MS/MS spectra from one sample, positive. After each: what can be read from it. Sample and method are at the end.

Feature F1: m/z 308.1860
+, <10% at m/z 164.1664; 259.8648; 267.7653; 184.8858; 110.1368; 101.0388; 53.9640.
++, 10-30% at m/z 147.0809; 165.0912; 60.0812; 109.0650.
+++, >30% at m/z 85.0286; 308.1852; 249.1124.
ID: Likely formula C17H25NO4 ([M+H]+, ion C17H26NO4+). RT 3.3 min.
Peak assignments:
60.0812 C3H10N+
85.0286 C4H5O2+
101.0388 C8H5+
109.0650 C7H9O+
147.0809 C10H11O+
165.0912 C10H13O2+
249.1124 C14H17O4+ (C3H9N lost)
308.1852 C17H26NO4+ (precursor)
Possible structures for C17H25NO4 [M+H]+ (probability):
CC(C)c1ccc(C(=O)OC(CC(=O)[O-])C[N+](C)(C)C)cc1 (in silico) 13%
CCCc1ccc(C(=O)OC(CC(=O)[O-])C[N+](C)(C)C)cc1 (in silico) 4%
something else 83%

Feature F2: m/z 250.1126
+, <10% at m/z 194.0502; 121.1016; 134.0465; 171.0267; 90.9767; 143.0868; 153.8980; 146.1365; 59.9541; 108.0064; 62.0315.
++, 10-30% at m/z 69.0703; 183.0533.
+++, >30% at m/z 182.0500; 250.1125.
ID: [M+H]+ of C11H15N5S; best candidate, uncertain: N-(3-methylbut-2-enyl)-2-methylsulfanyl-7H-purin-6-amine, CSc1nc(NCC=C(C)C)c2[nH]cnc2n1. RT 3.7 min.
Peak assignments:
69.0703 C5H9+
134.0465 C5H4N5+
182.0500 C6H8N5S+ (C5H8 lost)
194.0502 C7H8N5S+ (C4H8 lost)
250.1125 C11H16N5S+ (precursor)
Possible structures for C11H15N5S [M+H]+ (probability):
N-(3-methylbut-2-enyl)-2-methylsulfanyl-7H-purin-6-amine, CSc1nc(NCC=C(C)C)c2[nH]cnc2n1 59%
something else 41%

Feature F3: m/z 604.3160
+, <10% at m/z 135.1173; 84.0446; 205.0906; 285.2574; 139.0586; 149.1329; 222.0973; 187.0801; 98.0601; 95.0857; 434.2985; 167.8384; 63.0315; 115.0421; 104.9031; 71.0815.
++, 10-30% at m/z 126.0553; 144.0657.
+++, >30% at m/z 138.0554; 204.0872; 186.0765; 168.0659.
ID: Fragments with one fitting formula: 168.0659 C8H10NO3+, 149.1329 C11H17+, 144.0657 C6H10NO3+, 138.0554 C7H8NO2+, 135.1173 C10H15+, 126.0553 C6H8NO2+, 84.0446 C4H6NO+. RT 3.4 min.

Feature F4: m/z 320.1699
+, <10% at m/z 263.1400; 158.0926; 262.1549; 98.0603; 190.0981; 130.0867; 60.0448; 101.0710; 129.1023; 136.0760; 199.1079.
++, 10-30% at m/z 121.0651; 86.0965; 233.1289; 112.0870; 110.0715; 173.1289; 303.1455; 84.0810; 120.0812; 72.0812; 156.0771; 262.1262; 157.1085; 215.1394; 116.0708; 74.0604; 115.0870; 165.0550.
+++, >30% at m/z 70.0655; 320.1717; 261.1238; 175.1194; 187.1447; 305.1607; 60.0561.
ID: Fragments with one fitting formula: 173.1289 C8H17N2O2+, 158.0926 C6H12N3O2+, 157.1085 C6H13N4O+, 156.0771 C6H10N3O2+, 136.0760 C8H10NO+, 130.0867 C6H12NO2+, 129.1023 C6H13N2O+, 121.0651 C8H9O+, 120.0812 C8H10N+, 116.0708 C5H10NO2+, 115.0870 C5H11N2O+, 112.0870 C5H10N3+, 110.0715 C5H8N3+, 101.0710 C4H9N2O+, 98.0603 C5H8NO+, 86.0965 C5H12N+, 84.0810 C5H10N+, 74.0604 C3H8NO+, 72.0812 C4H10N+, 70.0655 C4H8N+, 60.0448 C2H6NO+. RT 0.5 min.

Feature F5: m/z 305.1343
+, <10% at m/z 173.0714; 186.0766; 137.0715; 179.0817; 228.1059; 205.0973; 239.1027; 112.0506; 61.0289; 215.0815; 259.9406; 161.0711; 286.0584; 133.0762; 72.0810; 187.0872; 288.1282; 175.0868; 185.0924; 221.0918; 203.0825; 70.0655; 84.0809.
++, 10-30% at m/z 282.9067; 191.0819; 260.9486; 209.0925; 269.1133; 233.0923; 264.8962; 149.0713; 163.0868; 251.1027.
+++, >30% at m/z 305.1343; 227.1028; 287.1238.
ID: Likely Deoxyfructosazine, OCC(O)C(O)Cc1cnc(C(O)C(O)C(O)CO)cn1 or a close isomer (C12H20N2O7, [M+H]+). Likely class: Diazines. RT 0.3 min.
Peak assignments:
61.0289 C2H5O2+
70.0655 C4H8N+
72.0810 C4H10N+
84.0809 C5H10N+
133.0762 C8H9N2+
137.0715 C7H9N2O+
149.0713 C8H9N2O+
161.0711 C9H9N2O+
163.0868 C9H11N2O+
173.0714 C10H9N2O+
175.0868 C10H11N2O+
179.0817 C9H11N2O2+
185.0924 C8H13N2O3+
186.0766 C8H12NO4+
187.0872 C11H11N2O+
191.0819 C10H11N2O2+
203.0825 C11H11N2O2+
205.0973 C11H13N2O2+
209.0925 C10H13N2O3+ (C2H8O4 lost)
215.0815 C12H11N2O2+ (H10O5 lost)
221.0918 C11H13N2O3+ (CH8O4 lost)
227.1028 C10H15N2O4+ (C2H6O3 lost)
233.0923 C12H13N2O3+ (H8O4 lost)
239.1027 C11H15N2O4+ (CH6O3 lost)
251.1027 C12H15N2O4+ (3 H2O lost)
269.1133 C12H17N2O5+ (2 H2O lost)
287.1238 C12H19N2O6+ (H2O lost)
305.1343 C12H21N2O7+ (precursor)
Possible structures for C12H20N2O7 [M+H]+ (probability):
Deoxyfructosazine, OCC(O)C(O)Cc1cnc(C(O)C(O)C(O)CO)cn1 11%
OCC(O)C(O)Cc1cncc(C(O)C(O)C(O)CO)n1 11%
something else 78%

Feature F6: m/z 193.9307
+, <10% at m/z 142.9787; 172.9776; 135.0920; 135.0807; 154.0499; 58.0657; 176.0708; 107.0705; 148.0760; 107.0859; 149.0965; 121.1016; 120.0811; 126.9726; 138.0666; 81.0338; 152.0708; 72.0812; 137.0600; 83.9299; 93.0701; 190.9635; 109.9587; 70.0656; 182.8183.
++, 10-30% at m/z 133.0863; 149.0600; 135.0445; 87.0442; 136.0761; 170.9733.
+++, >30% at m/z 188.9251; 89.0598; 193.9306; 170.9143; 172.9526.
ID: Reads as inorganic or metal-containing ion. RT 0.7 min.

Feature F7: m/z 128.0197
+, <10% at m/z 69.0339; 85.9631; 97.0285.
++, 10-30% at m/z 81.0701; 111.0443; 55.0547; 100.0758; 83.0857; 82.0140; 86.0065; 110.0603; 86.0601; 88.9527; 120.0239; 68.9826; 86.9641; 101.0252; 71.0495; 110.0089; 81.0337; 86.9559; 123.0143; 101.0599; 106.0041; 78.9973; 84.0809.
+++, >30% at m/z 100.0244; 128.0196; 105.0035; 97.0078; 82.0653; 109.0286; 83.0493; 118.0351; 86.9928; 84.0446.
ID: Reads as magnesium adduct ion (MgC3H6NO3+). RT 2.2 min.

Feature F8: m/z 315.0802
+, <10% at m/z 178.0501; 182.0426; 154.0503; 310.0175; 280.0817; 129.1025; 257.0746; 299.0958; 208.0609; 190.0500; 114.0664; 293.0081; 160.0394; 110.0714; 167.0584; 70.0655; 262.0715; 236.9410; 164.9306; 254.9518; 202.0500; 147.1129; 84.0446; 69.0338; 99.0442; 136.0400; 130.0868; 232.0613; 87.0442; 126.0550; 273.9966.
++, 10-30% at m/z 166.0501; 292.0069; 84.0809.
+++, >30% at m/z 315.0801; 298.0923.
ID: Fragments with one fitting formula: 154.0503 C7H8NO3+, 147.1129 C6H15N2O2+, 130.0868 C6H12NO2+, 129.1025 C6H13N2O+, 126.0550 C6H8NO2+, 114.0664 C4H8N3O+, 110.0714 C5H8N3+, 99.0442 C5H7O2+, 87.0442 C4H7O2+, 84.0809 C5H10N+, 84.0446 C4H6NO+, 70.0655 C4H8N+, 69.0338 C4H5O+. RT 0.3 min.

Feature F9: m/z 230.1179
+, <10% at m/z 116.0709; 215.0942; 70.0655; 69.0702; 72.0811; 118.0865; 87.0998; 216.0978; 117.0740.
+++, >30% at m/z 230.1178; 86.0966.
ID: Likely formula C14H15NO2 ([M+H]+, ion C14H16NO2+). RT 0.8 min.

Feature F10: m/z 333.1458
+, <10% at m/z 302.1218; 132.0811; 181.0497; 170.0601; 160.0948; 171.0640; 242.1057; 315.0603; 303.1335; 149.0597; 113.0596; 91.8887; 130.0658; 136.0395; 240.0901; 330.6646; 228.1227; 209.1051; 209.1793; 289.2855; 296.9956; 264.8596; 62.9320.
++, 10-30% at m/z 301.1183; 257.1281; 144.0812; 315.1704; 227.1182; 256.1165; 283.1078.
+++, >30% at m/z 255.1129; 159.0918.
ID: Likely formula C17H20N2O5 ([M+H]+, ion C17H21N2O5+). Likely class: Carboxylic acids and derivatives. RT 3.2 min.
Peak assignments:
113.0596 C6H9O2+
130.0658 C9H8N+
132.0811 C9H10N+
136.0395 C7H6NO2+
144.0812 C10H10N+
149.0597 C9H9O2+
159.0918 C10H11N2+
170.0601 C11H8NO+
181.0497 C9H9O4+
227.1182 C14H15N2O+
255.1129 C15H15N2O2+ (C2H6O3 lost)
257.1281 C15H17N2O2+ (C2H4O3 lost)
283.1078 C16H15N2O3+ (CH6O2 lost)
301.1183 C16H17N2O4+ (CH4O lost)

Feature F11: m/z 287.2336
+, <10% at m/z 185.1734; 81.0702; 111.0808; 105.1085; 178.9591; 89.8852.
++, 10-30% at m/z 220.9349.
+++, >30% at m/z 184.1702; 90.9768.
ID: [M+H]+ of C15H30N2O3; best candidate, uncertain: carboxymethyl-dimethyl-[3-(octanoylamino)propyl]azanium, CCCCCCCC(=O)NCCC[N+](C)(C)CC(=O)[O-]. Likely class: Carboxylic acids and derivatives. Another ion of the same compound would help confirm this. RT 3.1 min.
Peak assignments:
81.0702 C6H9+
111.0808 C7H11O+
184.1702 C11H22NO+

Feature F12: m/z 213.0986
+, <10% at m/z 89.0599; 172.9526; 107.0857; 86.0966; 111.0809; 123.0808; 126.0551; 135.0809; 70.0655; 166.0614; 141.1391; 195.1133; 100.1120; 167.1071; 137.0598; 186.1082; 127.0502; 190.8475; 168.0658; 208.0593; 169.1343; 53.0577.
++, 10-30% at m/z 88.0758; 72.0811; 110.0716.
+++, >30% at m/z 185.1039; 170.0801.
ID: [M+H]+ of C8H12N4O3; best candidate, uncertain: CN(C=O)c1c(N)n(C)c(=O)n(C)c1=O. RT 0.8 min.
Peak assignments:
70.0655 C4H8N+
72.0811 C4H10N+
86.0966 C5H12N+
88.0758 C4H10NO+
89.0599 C4H9O2+
110.0716 C5H8N3+
126.0551 C6H8NO2+ (C2H5N3O lost)
166.0614 C7H8N3O2+ (CH5NO lost)
170.0801 C6H10N4O2+•
185.1039 C7H13N4O2+ (CO lost)
Possible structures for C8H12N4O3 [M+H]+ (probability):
CN(C=O)c1c(N)n(C)c(=O)n(C)c1=O 60%
something else 40%

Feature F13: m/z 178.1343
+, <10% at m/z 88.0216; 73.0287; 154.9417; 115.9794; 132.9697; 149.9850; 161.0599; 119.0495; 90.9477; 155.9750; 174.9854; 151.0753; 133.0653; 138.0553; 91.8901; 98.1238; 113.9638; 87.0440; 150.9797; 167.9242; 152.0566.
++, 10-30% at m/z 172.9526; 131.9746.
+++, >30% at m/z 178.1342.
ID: No confident match or formula. RT 1.2 min.

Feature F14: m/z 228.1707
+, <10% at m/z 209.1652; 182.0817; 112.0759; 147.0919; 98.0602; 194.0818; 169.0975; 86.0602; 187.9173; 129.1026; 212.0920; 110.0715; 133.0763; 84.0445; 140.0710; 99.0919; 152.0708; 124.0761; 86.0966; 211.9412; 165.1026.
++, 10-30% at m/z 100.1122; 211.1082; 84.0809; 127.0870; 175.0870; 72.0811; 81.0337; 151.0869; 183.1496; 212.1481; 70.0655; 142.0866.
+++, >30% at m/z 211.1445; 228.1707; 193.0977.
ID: Likely formula C11H21N3O2 ([M+H]+, ion C11H22N3O2+). This scan alone may not settle the call. RT 0.4 min.
Peak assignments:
70.0655 C4H8N+
72.0811 C4H10N+
81.0337 C5H5O+
84.0445 C4H6NO+
84.0809 C5H10N+
86.0602 C4H8NO+
86.0966 C5H12N+
98.0602 C5H8NO+
99.0919 C5H11N2+
100.1122 C6H14N+
110.0715 C5H8N3+
112.0759 C6H10NO+
124.0761 C7H10NO+
127.0870 C6H11N2O+
129.1026 C6H13N2O+ (C5H9NO lost)
133.0763 C8H9N2+ (C3H13NO2 lost)
140.0710 C7H10NO2+ (C4H12N2 lost)
142.0866 C7H12NO2+ (C4H10N2 lost)
147.0919 C9H11N2+ (C2H11NO2 lost)
151.0869 C8H11N2O+ (C3H11NO lost)
165.1026 C9H13N2O+ (C2H9NO lost)
169.0975 C8H13N2O2+ (C3H9N lost)
183.1496 C10H19N2O+ (CH3NO lost)
211.1445 C11H19N2O2+ (NH3 lost)
228.1707 C11H22N3O2+ (precursor)

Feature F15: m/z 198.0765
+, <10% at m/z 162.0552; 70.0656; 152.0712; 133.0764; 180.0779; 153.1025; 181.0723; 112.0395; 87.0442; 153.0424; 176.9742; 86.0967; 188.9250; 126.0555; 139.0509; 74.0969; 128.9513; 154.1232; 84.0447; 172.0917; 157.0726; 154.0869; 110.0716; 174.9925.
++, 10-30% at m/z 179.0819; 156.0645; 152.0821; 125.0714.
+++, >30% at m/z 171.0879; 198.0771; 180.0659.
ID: Ion formula C9H12NO4+; adduct and structure open. This scan alone may not settle the call. Much of the strong signal is not assigned to this ion. RT 0.4 min.

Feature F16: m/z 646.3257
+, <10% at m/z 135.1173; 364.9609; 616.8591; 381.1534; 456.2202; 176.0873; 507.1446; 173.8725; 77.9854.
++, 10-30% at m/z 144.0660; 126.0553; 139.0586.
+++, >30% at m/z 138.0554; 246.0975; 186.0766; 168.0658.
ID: Fragments with one fitting formula: 168.0658 C8H10NO3+, 144.0660 C6H10NO3+, 138.0554 C7H8NO2+, 135.1173 C10H15+, 126.0553 C6H8NO2+. RT 3.6 min.

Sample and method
Sample origin: Homo sapiens
MS platform: Q Exactive
Preparation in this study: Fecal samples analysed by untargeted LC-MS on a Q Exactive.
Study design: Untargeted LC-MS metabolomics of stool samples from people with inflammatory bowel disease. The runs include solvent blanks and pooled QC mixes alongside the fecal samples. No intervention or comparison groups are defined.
Clinical group: inflammatory bowel disease
Material: feces
Dataset: IBD Stool Samples Metabolomics
